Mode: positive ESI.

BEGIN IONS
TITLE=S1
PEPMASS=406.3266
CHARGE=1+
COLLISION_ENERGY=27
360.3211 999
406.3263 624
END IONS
Best ion formula, uncertain: C23H45NNaO3+. This scan alone may not settle the call. RT 405 s.
Annotated peaks: 406.3263 = C23H45NNaO3+ precursor; 360.3211 = C22H43NNaO+ loss of CH2O2
Ranked candidates for C23H45NO3 [M+Na]+: Serinolamide A, CCCCCCCCCCCCCC=CCCC(=O)N(C)C(CO)COC, p=0.17; none of these, p=0.83

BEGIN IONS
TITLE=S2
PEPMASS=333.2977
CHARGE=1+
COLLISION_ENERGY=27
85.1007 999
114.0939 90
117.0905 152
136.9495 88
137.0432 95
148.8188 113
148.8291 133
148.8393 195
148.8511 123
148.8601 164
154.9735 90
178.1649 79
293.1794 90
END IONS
Composition C19H41O4+; not identified further. This scan alone may not settle the call. RT 407 s.
Annotated peaks: 117.0905 = C6H13O2+; 85.1007 = C6H13+
Ranked candidates for C19H40O4 [M+H]+: 2-[2-[2-(2-propylheptoxy)propoxy]propoxy]propan-1-ol, CCCCCC(CCC)COC(C)COC(C)COC(C)CO, p=0.05; 2-[2-(2-decoxypropoxy)propoxy]propan-1-ol, CCCCCCCCCCOC(C)COC(C)COC(C)CO, p=0.04; 2-[2-(2-tridecoxyethoxy)ethoxy]ethanol, CCCCCCCCCCCCCOCCOCCOCCO, p=0.03; none of these, p=0.88

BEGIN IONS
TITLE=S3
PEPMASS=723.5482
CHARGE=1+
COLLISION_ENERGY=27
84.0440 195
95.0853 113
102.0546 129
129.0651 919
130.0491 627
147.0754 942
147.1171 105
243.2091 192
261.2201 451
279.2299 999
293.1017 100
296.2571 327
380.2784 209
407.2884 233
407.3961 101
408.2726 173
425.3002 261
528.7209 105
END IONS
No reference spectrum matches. Formula: undetermined. Small ions: 147.1171 C11H15+, 130.0491 C5H8NO3+, 102.0546 C4H8NO2+, 95.0853 C7H11+, 84.0440 C4H6NO+. RT 403 s.

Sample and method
Sample origin: Helicoverpa armigera
Acquired on: Thermo Fusion Tribrid Orbitrap
Study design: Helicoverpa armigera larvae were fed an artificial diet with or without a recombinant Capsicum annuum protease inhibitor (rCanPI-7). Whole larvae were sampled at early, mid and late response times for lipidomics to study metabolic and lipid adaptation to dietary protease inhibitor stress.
This injection: material: whole larvae; time: early response (0.5-6 h); medium: artificial diet; method: positive mode; treatment: artificial diet with rCanPI-7 protease inhibitor
Title: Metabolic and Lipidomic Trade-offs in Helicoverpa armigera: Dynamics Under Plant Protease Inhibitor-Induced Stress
